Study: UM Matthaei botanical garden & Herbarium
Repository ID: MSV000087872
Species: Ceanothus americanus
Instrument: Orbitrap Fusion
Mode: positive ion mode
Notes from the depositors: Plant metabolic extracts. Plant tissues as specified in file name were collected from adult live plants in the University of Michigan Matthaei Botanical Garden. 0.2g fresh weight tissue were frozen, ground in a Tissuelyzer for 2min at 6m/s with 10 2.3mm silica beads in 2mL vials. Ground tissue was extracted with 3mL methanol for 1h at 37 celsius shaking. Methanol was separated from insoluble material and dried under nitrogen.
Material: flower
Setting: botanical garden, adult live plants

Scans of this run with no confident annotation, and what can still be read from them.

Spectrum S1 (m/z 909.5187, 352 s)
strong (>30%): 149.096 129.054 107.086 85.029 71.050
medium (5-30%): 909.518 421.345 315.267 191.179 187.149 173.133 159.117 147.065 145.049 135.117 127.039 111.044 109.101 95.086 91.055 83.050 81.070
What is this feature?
Best ion formula, uncertain: C48H77O16+. (p = 0.77).
Assigned peaks: m/z 71.050 C4H7O+; m/z 81.070 C6H9+; m/z 83.050 C5H7O+; m/z 85.029 C4H5O2+; m/z 91.055 C7H7+; m/z 95.086 C7H11+; m/z 107.086 C8H11+; m/z 109.101 C8H13+; m/z 111.044 C6H7O2+; m/z 127.039 C6H7O3+; m/z 129.054 C6H9O3+; m/z 135.117 C10H15+; m/z 145.049 C6H9O4+; m/z 147.065 C6H11O4+; m/z 149.096 C10H13O+; m/z 159.117 C12H15+; m/z 173.133 C13H17+; m/z 191.179 C14H23+; m/z 315.267 C22H35O+; m/z 421.345 C30H45O+; m/z 909.518 C48H77O16+ precursor

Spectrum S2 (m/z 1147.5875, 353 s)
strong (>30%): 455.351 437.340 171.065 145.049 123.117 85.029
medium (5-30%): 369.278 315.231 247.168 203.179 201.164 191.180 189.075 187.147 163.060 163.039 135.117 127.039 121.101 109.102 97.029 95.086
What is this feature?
Best ion formula, uncertain: C56H91O24+. (p = 0.83).
Assigned peaks: m/z 85.029 C4H5O2+; m/z 95.086 C7H11+; m/z 97.029 C5H5O2+; m/z 109.102 C8H13+; m/z 121.101 C9H13+; m/z 123.117 C9H15+; m/z 127.039 C6H7O3+; m/z 135.117 C10H15+; m/z 145.049 C6H9O4+; m/z 163.039 C9H7O3+; m/z 163.060 C6H11O5+; m/z 171.065 C8H11O4+; m/z 189.075 C8H13O5+; m/z 191.180 C14H23+; m/z 201.164 C15H21+; m/z 203.179 C15H23+; m/z 247.168 C16H23O2+; m/z 315.231 C21H31O2+; m/z 369.278 C25H37O2+; m/z 437.340 C30H45O2+; m/z 455.351 C30H47O3+

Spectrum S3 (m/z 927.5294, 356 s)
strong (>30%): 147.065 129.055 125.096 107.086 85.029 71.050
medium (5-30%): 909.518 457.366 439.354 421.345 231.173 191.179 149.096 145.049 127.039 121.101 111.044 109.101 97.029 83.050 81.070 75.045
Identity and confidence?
C48H79O17+; most likely C48H78O17 as [M+H]+. No structure assigned. Likely class: Prenol lipids. (p = 0.84).
Assigned peaks: m/z 71.050 C4H7O+; m/z 75.045 C3H7O2+; m/z 81.070 C6H9+; m/z 83.050 C5H7O+; m/z 85.029 C4H5O2+; m/z 97.029 C5H5O2+; m/z 107.086 C8H11+; m/z 109.101 C8H13+; m/z 111.044 C6H7O2+; m/z 121.101 C9H13+; m/z 125.096 C8H13O+; m/z 127.039 C6H7O3+; m/z 129.055 C6H9O3+; m/z 145.049 C6H9O4+; m/z 147.065 C6H11O4+; m/z 149.096 C10H13O+; m/z 191.179 C14H23+; m/z 231.173 C16H23O+; m/z 421.345 C30H45O+; m/z 457.366 C30H49O3+; m/z 909.518 C48H77O16+
Possible structures for C48H78O17 [M+H]+ (probability): CC1OC(OC2C(CO)OC(OCC3OC(OC4CCC5(C)C(CCC6(C)C5CC=C5C7CC(C)(C)CCC7(C(=O)O)CCC56C)C4(C)C)C(O)C(O)C3O)C(O)C2O)C(O)C(O)C1O (10%); CC1OC(OC2C(OC3C(OC4CCC5(C)C(CCC6(C)C5CC=C5C7CC(C)(C)CCC7(C(=O)O)CCC56C)C4(C)C)OC(CO)C(O)C3O)OC(CO)C(O)C2O)C(O)C(O)C1O (7%); CC1OC(OC2C(O)C(CO)OC(OC3C(OC4CCC5(C)C(CCC6(C)C5CC=C5C7CC(C)(C)CCC7(C(=O)O)CCC56C)C4(C)C)OC(CO)C(O)C3O)C2O)C(O)C(O)C1O (4%); other (79%)

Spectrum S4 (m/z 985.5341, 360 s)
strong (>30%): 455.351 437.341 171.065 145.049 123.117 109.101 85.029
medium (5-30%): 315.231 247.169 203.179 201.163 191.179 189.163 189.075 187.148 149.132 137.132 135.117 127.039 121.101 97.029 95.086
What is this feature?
Best ion formula, uncertain: C50H81O19+. (p = 0.79).
Assigned peaks: m/z 85.029 C4H5O2+; m/z 95.086 C7H11+; m/z 97.029 C5H5O2+; m/z 109.101 C8H13+; m/z 121.101 C9H13+; m/z 123.117 C9H15+; m/z 127.039 C6H7O3+; m/z 135.117 C10H15+; m/z 137.132 C10H17+; m/z 145.049 C6H9O4+; m/z 149.132 C11H17+; m/z 171.065 C8H11O4+; m/z 187.148 C14H19+; m/z 189.075 C8H13O5+; m/z 189.163 C14H21+; m/z 191.179 C14H23+; m/z 201.163 C15H21+; m/z 203.179 C15H23+; m/z 247.169 C16H23O2+; m/z 315.231 C21H31O2+; m/z 437.341 C30H45O2+; m/z 455.351 C30H47O3+

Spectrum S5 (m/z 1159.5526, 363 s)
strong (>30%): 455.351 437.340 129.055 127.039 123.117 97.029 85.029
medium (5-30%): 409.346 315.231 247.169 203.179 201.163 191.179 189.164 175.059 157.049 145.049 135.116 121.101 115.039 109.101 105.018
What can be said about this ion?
Best ion formula, uncertain: C54H88NaO25+. This ion alone may not settle the call. (p = 0.87).
Assigned peaks: m/z 85.029 C4H5O2+; m/z 97.029 C5H5O2+; m/z 105.018 C3H5O4+; m/z 109.101 C8H13+; m/z 115.039 C5H7O3+; m/z 121.101 C9H13+; m/z 123.117 C9H15+; m/z 127.039 C6H7O3+; m/z 129.055 C6H9O3+; m/z 135.116 C10H15+; m/z 145.049 C6H9O4+; m/z 157.049 C7H9O4+; m/z 175.059 C7H11O5+; m/z 189.164 C14H21+; m/z 191.179 C14H23+; m/z 201.163 C15H21+; m/z 203.179 C15H23+; m/z 247.169 C16H23O2+; m/z 409.346 C29H45O+

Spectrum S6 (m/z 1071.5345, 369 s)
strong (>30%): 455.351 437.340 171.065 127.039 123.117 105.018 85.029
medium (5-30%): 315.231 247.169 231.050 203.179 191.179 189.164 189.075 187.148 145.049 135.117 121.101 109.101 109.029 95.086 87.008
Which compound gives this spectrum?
Best ion formula, uncertain: C53H83O22+. (p = 0.79).
Assigned peaks: m/z 85.029 C4H5O2+; m/z 87.008 C3H3O3+; m/z 95.086 C7H11+; m/z 105.018 C3H5O4+; m/z 109.029 C6H5O2+; m/z 109.101 C8H13+; m/z 121.101 C9H13+; m/z 123.117 C9H15+; m/z 127.039 C6H7O3+; m/z 135.117 C10H15+; m/z 145.049 C6H9O4+; m/z 171.065 C8H11O4+; m/z 187.148 C14H19+; m/z 189.075 C8H13O5+; m/z 189.164 C14H21+; m/z 191.179 C14H23+; m/z 203.179 C15H23+; m/z 231.050 C9H11O7+; m/z 247.169 C16H23O2+; m/z 315.231 C21H31O2+; m/z 437.340 C30H45O2+; m/z 455.351 C30H47O3+

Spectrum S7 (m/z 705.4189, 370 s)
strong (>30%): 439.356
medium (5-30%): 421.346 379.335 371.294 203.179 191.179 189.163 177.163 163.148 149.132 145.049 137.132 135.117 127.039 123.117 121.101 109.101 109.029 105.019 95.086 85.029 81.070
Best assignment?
C39H61O11+; most likely C39H60O11 as [M+H]+. No structure assigned. (p = 0.85).
Assigned peaks: m/z 81.070 C6H9+; m/z 85.029 C4H5O2+; m/z 95.086 C7H11+; m/z 105.019 C3H5O4+; m/z 109.029 C6H5O2+; m/z 109.101 C8H13+; m/z 121.101 C9H13+; m/z 123.117 C9H15+; m/z 127.039 C6H7O3+; m/z 135.117 C10H15+; m/z 137.132 C10H17+; m/z 145.049 C6H9O4+; m/z 149.132 C11H17+; m/z 163.148 C12H19+; m/z 177.163 C13H21+; m/z 189.163 C14H21+; m/z 191.179 C14H23+; m/z 203.179 C15H23+; m/z 371.294 C25H39O2+; m/z 379.335 C28H43+; m/z 421.346 C30H45O+; m/z 439.356 C30H47O2+

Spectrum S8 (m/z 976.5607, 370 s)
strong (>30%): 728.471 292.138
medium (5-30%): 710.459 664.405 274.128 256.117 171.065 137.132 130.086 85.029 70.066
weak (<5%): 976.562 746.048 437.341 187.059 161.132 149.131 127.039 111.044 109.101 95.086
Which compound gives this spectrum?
Small ions: 137.132 C10H17+, 130.086 C6H12NO2+, 85.029 C4H5O2+, 70.066 C4H8N+. No formula scored well. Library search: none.
